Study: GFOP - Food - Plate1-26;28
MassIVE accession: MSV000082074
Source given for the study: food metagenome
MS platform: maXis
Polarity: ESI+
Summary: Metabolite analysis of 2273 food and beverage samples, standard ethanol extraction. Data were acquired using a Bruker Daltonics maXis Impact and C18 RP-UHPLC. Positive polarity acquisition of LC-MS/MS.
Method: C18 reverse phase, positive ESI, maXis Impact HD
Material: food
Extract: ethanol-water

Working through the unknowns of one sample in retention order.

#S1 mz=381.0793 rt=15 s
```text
203.0522 [100.0] <C6H12NaO6+>
204.0588 [4.0]
205.0682 [60.8]
381.0800 [45.8] <precursor>
```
Best ion formula, uncertain: C15H18NaO10+. This scan alone may not settle the call. Estimated probability 0.79.

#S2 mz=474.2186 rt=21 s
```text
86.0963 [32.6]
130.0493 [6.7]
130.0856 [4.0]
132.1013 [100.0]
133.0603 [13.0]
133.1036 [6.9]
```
Small ions: 132.1013 C6H14NO2+, 130.0493 C5H8NO3+, 86.0963 C5H12N+. Possible markers: 86.0963 (leucine or isoleucine immonium).

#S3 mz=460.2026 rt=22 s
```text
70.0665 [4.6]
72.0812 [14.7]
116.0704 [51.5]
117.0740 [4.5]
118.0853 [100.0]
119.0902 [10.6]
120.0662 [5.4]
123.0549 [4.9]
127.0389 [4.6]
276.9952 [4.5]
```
Small ions: 118.0853 C5H12NO2+, 116.0704 C5H10NO2+, 72.0812 C4H10N+.

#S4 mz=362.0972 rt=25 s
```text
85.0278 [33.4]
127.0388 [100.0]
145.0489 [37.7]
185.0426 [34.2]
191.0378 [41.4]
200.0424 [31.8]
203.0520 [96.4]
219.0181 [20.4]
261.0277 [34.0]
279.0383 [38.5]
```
Small ions: 127.0388 C6H7O3+, 85.0278 C4H5O2+.

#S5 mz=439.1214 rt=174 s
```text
229.0691 [4.1] <C10H13O6+>
317.0356 [4.2]
317.0844 [100.0]
318.0871 [14.2]
366.1129 [3.1]
439.1207 [34.6] <precursor>
```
[M+Na]+ of C18H24O11; a weak lead is O=C(OC1OC(COC2OCC(O)C(O)C2O)C(O)C(O)C1O)c1ccccc1 or something close to it. Class: Organooxygen compounds. Estimated probability 0.51.
Possible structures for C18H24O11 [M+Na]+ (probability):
  0.31 O=C(OC1OC(COC2OCC(O)C(O)C2O)C(O)C(O)C1O)c1ccccc1
  0.05 Paeonicluside, O=Cc1ccccc1OC1OC(COC2OCC(O)C(O)C2O)C(O)C(O)C1O
  0.04 O=C(OC1OC(COC2OCC(O)(CO)C2O)C(O)C(O)C1O)c1ccccc1 (in silico)
  0.60 none of these

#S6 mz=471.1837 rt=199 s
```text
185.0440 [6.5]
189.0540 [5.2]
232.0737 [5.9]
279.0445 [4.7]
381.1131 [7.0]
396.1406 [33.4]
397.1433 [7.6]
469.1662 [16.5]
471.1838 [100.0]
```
Best ion formula, uncertain: C20H32NaO11+. This scan alone may not settle the call.

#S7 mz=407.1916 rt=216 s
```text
107.0479 [12.6] <C7H7O+>
137.0954 [58.2] <C9H13O+>
143.0856 [14.2] <C11H11+>
147.0799 [26.8] <C10H11O+>
161.0953 [100.0] <C11H13O+>
162.0999 [11.9]
165.0895 [45.9] <C10H13O2+>
179.1080 [12.8]
189.0956 [10.9]
207.1014 [15.3] <C12H15O3+>
```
Likely formula C18H30O10 ([M+H]+, ion C18H31O10+). This scan alone may not settle the call. Estimated probability 0.72.

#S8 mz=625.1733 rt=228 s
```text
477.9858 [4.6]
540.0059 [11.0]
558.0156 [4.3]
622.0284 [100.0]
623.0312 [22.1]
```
Composition C28H33O16+; not identified further. Much of the strong signal is not assigned to this ion.

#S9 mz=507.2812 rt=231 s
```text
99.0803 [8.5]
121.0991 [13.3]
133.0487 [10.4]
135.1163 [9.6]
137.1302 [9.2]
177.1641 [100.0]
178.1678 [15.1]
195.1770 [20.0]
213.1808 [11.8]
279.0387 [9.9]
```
Small ions: 135.1163 C10H15+, 99.0803 C6H11O+.

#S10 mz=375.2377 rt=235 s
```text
99.0792 [9.5] <C6H11O+>
107.0858 [11.6] <C8H11+>
121.1001 [27.2] <C9H13+>
125.0963 [8.4] <C8H13O+>
135.1156 [8.2] <C10H15+>
137.1314 [10.2] <C10H17+>
177.1635 [100.0] <C13H21+>
178.1640 [15.9]
195.1724 [19.6]
213.1832 [6.0] <C13H25O2+>
```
[M+H]+ of C19H34O7; a weak lead is Tsangane L 3-glucoside, CC1=C(CCC(C)O)C(C)(C)CC(OC2OC(CO)C(O)C(O)C2O)C1 or something close to it. Class: Prenol lipids. Estimated probability 0.65.
Possible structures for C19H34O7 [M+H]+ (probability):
  0.34 Tsangane L 3-glucoside, CC1=C(CCC(C)O)C(C)(C)CC(OC2OC(CO)C(O)C(O)C2O)C1
  0.12 CC1=C(CCC(C)OC2OC(CO)C(O)C(O)C2O)C(C)(C)CC(O)C1
  0.54 none of these

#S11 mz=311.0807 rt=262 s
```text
92.0490 [18.2] <C6H6N+ (*c1ccc(N)cc1)>
108.0437 [36.0] <C6H6NO+>
154.0603 [11.3] <C6H8N3O2+ (*Nc1cc(OC)nc(OC)n1)>
155.0677 [7.9]
156.0108 [41.2] <C6H6NO2S+ (*S(=O)(=O)c1ccc(N)cc1)>
156.0762 [100.0] <C6H10N3O2+ (*Nc1cc(OC)nc(OC)n1)>
173.0576 [7.2]
218.0224 [7.2] <C6H8N3O4S+ (*S(=O)(=O)Nc1cc(OC)nc(OC)n1)>
245.1029 [11.0] <C12H13N4O2+ (H2O2S lost)>
311.0809 [18.2] <precursor>
```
Likely Sulfadimethoxine, COc1cc(NS(=O)(=O)c2ccc(N)cc2)nc(OC)n1 (C12H14N4O4S, [M+H]+). Class: Benzene and substituted derivatives. Estimated probability 0.79.
Possible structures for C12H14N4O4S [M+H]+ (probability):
  0.79 Sulfadimethoxine, COc1cc(NS(=O)(=O)c2ccc(N)cc2)nc(OC)n1
  0.09 sulphamoprine, COc1cc(OC)nc(NS(=O)(=O)c2ccc(N)cc2)n1
  0.05 Sulfadoxine, COc1ncnc(NS(=O)(=O)c2ccc(N)cc2)c1OC
  0.07 none of these

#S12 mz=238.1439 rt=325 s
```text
109.0621 [6.7]
119.0841 [9.4] <C9H11+>
136.1118 [23.0] <C9H14N+>
137.0997 [4.5]
148.0753 [16.4] <C9H10NO+ (C4H10O2 lost)>
150.1250 [4.3]
162.0910 [6.1] <C10H12NO+ (C3H8O2 lost)>
178.1230 [100.0] <C11H16NO+ (C2H4O2 lost)>
179.1252 [7.2]
238.1442 [13.8] <precursor>
```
Likely formula C13H19NO3 ([M+H]+, ion C13H20NO3+). This scan alone may not settle the call. Estimated probability 0.83.

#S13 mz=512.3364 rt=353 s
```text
104.1068 [11.5] <C5H14NO+>
184.0728 [100.0] <C5H15NO4P+>
185.0794 [5.0] <C9H13O4+>
311.2615 [7.2]
494.3232 [6.0] <C24H49NO7P+ (H2O lost)>
512.3345 [34.7] <precursor>
```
A weak lead: LPC 16:0;O, C24H50NO8P, [M+H]+. Estimated probability 0.94.

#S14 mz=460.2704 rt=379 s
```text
107.0854 [10.8] <C8H11+>
111.0430 [4.0] <C6H7O2+>
119.0852 [100.0] <C9H11+>
120.0884 [9.1]
129.0545 [7.6] <C6H9O3+>
133.0643 [5.3] <C9H9O+>
135.0802 [60.4] <C9H11O+>
136.0820 [6.4]
281.1391 [7.0]
415.2114 [4.6] <C24H31O6+ (C2H7N lost)>
```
Best ion formula, uncertain: C26H38NO6+. This scan alone may not settle the call. Estimated probability 0.70.

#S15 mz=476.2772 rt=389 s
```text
98.9827 [10.5]
107.0863 [11.8]
121.1009 [10.8] <C9H13+>
133.0980 [9.2]
135.1144 [9.7]
184.0769 [12.3]
304.2641 [35.2]
305.2690 [8.1]
335.2581 [100.0] <C21H35O3+>
336.2612 [27.4]
```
Composition C23H43NO7P+; not identified further. Class: Glycerophospholipids. This scan alone may not settle the call. Estimated probability 0.98.
